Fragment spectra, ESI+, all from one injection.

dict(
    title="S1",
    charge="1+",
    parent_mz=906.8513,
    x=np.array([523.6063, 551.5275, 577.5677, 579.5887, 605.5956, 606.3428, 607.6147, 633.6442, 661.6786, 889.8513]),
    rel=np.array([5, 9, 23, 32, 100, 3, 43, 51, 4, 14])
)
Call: Tentative composition C57H112NO6+. Retention 29.1 min.

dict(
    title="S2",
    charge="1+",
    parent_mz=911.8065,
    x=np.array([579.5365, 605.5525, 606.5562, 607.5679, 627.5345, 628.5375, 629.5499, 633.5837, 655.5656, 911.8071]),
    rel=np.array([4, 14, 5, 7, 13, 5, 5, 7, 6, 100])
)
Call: Likely formula C57H108O6 ([M+Na]+, ion C57H108NaO6+). Retention 29.1 min.
Assigned peaks: 627.5345: C39H72NaO4+; 629.5499: C39H74NaO4+; 655.5656: C41H76NaO4+; 911.8071: C57H108NaO6+ (precursor)

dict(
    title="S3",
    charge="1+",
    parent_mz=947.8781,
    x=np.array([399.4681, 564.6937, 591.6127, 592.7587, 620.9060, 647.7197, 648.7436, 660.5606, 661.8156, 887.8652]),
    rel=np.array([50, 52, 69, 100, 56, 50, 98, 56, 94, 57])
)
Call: Tentative composition C59H115N2O6+. Another ion of the same compound would help confirm this. Retention 29.1 min.

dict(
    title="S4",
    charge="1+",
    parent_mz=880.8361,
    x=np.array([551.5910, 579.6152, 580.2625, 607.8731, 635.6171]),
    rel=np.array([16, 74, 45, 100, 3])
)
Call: The ion is C55H110NO6+. This scan alone may not settle the call. Much of the strong signal is not assigned to this ion. Retention 29.1 min.

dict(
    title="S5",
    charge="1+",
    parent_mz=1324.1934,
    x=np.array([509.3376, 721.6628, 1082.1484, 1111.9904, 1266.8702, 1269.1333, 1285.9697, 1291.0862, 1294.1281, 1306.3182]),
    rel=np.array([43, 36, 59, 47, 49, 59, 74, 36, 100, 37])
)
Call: Tentative composition C90H156NaO4+. Another ion of the same compound would help confirm this. Retention 29.2 min.

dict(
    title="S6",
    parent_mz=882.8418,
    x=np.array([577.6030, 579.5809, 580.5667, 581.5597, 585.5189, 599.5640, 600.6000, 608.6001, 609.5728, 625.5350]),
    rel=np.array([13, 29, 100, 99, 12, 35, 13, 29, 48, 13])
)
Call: Tentative composition C55H110NO6+. The selected precursor is its M+2 isotope peak. Retention 29.2 min.

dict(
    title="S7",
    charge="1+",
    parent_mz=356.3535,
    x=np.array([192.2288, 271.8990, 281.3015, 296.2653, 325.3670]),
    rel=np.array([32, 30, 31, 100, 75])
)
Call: The ion is C22H46NO2+. Much of the strong signal is not assigned to this ion. Retention 29.2 min.

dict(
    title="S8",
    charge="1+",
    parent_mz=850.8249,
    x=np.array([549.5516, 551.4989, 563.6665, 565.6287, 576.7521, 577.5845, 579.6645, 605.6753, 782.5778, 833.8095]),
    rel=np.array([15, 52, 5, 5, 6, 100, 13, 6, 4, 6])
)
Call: Tentative composition C54H108NO5+. Retention 29.3 min.

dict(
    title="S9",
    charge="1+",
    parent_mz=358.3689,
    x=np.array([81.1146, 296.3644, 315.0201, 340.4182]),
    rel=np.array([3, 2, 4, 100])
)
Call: Tentative composition C22H48NO2+. Much of the strong signal is not assigned to this ion. Retention 29.3 min.

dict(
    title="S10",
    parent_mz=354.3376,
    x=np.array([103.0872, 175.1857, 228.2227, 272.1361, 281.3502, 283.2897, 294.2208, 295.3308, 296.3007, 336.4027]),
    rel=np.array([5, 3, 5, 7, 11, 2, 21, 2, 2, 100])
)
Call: Tentative composition C22H44NO2+. This scan alone may not settle the call. Much of the strong signal is not assigned to this ion. Retention 29.3 min.

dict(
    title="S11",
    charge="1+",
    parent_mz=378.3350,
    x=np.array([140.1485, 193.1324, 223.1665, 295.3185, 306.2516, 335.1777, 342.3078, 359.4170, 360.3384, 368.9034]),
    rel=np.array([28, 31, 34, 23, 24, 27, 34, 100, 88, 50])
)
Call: The ion is C22H45NNaO2+. Another ion of the same compound would help confirm this. Much of the strong signal is not assigned to this ion. Retention 29.3 min.

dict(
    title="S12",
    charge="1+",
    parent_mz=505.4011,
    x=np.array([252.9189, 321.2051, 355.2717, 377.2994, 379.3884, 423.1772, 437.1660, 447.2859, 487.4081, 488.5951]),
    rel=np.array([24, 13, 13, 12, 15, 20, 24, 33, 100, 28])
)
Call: Tentative composition C30H53N2O4+. This scan alone may not settle the call. Much of the strong signal is not assigned to this ion. Retention 29.3 min.

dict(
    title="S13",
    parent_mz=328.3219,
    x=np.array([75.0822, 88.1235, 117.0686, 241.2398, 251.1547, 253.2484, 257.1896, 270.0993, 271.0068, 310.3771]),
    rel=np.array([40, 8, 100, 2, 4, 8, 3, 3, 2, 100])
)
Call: The ion is C20H42NO2+. Much of the strong signal is not assigned to this ion. Retention 29.3 min.

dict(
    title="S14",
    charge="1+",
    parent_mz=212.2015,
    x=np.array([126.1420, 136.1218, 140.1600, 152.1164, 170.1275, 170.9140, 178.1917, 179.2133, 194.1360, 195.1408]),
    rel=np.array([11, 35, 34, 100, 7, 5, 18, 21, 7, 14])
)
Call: Tentative composition C13H26NO+. Much of the strong signal is not assigned to this ion. Retention 29.4 min.

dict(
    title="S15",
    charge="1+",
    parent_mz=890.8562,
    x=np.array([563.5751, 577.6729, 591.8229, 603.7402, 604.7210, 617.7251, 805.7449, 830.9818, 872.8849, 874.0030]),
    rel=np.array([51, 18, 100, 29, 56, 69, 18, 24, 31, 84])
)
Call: Tentative composition C57H112NO5+. This scan alone may not settle the call. Retention 29.4 min.

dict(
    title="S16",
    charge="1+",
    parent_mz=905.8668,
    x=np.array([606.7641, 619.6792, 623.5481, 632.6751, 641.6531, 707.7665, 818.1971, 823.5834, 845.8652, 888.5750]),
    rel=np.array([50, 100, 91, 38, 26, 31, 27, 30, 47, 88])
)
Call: Tentative composition C57H113N2O5+. Another ion of the same compound would help confirm this. Retention 29.4 min.

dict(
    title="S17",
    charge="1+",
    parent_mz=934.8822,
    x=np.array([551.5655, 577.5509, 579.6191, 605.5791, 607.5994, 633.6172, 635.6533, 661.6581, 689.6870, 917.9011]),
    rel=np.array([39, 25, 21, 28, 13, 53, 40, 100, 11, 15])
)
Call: The ion is C59H116NO6+. Retention 29.5 min.

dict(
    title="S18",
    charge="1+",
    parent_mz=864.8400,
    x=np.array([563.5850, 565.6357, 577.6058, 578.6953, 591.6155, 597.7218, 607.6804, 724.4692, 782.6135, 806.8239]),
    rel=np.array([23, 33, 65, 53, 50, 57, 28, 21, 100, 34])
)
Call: Tentative composition C55H110NO5+. Retention 29.5 min.

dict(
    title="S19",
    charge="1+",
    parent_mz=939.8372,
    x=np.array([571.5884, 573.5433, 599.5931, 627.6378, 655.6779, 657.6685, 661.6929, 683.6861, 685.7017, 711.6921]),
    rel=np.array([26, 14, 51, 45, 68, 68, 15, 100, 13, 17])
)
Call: Tentative composition C61H111O6+. This scan alone may not settle the call. Retention 29.6 min.

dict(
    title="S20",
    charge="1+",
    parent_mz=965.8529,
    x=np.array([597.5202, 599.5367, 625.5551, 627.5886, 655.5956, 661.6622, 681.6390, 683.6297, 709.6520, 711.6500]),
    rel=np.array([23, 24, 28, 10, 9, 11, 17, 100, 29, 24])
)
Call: Tentative composition C61H114NaO6+. This scan alone may not settle the call. Retention 29.6 min.

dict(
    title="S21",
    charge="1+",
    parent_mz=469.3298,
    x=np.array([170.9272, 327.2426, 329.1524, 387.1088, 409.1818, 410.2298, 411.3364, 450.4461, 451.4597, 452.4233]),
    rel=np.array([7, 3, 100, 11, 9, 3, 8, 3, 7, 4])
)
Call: Tentative composition C28H46NaO4+. This scan alone may not settle the call. Much of the strong signal is not assigned to this ion. Retention 29.6 min.

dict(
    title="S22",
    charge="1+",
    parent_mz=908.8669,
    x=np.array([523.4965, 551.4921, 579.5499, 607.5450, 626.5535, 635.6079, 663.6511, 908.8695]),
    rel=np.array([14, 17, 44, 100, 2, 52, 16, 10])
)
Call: The ion is C57H114NO6+. This scan alone may not settle the call. Much of the strong signal is not assigned to this ion. Retention 29.6 min.

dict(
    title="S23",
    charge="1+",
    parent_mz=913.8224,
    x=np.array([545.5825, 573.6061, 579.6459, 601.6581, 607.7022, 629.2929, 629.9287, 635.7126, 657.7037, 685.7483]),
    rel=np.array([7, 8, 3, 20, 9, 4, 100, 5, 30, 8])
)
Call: The ion is C57H110NaO6+. This scan alone may not settle the call. Retention 29.6 min.

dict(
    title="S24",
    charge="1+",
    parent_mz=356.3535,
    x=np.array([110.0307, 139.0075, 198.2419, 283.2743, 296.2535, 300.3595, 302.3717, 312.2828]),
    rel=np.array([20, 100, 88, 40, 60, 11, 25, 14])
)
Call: The ion is C22H46NO2+. Much of the strong signal is not assigned to this ion. Retention 29.7 min.

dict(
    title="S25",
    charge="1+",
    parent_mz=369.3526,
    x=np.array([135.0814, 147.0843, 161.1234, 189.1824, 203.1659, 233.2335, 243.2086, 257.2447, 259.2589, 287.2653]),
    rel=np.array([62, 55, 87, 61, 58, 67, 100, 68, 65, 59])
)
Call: The ion is C27H45+. This scan alone may not settle the call. Much of the strong signal is not assigned to this ion. Retention 29.7 min.

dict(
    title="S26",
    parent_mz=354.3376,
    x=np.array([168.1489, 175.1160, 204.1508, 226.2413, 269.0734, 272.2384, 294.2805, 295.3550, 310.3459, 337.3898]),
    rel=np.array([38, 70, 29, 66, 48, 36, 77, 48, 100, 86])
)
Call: Tentative composition C22H44NO2+. Much of the strong signal is not assigned to this ion. Retention 29.8 min.

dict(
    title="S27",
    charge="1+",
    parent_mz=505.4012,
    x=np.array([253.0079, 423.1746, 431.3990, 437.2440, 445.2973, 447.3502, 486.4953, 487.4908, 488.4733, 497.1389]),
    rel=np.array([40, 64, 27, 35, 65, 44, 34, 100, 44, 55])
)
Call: Tentative composition C30H53N2O4+. This scan alone may not settle the call. Much of the strong signal is not assigned to this ion. Retention 29.8 min.

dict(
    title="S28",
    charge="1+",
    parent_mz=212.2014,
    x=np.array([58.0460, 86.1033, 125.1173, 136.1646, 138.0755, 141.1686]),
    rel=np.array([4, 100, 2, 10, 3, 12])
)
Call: Tentative composition C13H26NO+. Much of the strong signal is not assigned to this ion. Retention 29.8 min.

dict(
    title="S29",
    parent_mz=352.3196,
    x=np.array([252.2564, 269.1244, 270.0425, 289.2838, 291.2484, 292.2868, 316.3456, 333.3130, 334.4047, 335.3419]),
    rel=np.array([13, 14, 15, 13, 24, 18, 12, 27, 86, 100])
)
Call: Tentative composition C20H43NNaO2+. Another ion of the same compound would help confirm this. Much of the strong signal is not assigned to this ion. Retention 29.9 min.

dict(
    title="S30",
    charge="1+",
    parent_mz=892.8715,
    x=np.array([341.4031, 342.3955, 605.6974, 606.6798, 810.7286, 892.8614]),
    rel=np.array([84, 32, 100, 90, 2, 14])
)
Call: Tentative composition C57H114NO5+. This scan alone may not settle the call. Retention 29.9 min.

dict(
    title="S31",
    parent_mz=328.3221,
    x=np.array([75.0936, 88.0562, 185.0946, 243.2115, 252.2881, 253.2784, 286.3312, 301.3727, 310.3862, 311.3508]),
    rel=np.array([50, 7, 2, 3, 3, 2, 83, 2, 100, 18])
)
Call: The ion is C20H42NO2+. Much of the strong signal is not assigned to this ion. Retention 29.9 min.

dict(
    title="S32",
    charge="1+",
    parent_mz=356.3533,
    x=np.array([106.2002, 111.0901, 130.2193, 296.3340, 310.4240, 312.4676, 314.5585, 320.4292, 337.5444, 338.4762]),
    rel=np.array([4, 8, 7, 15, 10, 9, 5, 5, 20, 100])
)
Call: The ion is C22H46NO2+. Much of the strong signal is not assigned to this ion. Retention 30.0 min.

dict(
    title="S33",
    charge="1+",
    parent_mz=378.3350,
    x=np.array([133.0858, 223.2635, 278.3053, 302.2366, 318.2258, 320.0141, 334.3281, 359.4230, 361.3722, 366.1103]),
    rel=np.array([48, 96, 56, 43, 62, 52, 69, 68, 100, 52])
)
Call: Tentative composition C22H45NNaO2+. Another ion of the same compound would help confirm this. Much of the strong signal is not assigned to this ion. Retention 30.0 min.

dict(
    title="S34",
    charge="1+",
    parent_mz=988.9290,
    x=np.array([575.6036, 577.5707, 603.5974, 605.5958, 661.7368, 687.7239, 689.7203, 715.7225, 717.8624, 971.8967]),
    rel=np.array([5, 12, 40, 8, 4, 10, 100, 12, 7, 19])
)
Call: Tentative composition C63H122NO6+. This scan alone may not settle the call. Retention 30.0 min.
Assigned peaks: 689.7203: C47H93O2+

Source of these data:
Source: Homo sapiens
Instrument: LTQ Orbitrap Velos
Run details: material: cells; strain: HEK293T; time: 48 h; treatment: viral protein NSP10 plasmid
Dataset: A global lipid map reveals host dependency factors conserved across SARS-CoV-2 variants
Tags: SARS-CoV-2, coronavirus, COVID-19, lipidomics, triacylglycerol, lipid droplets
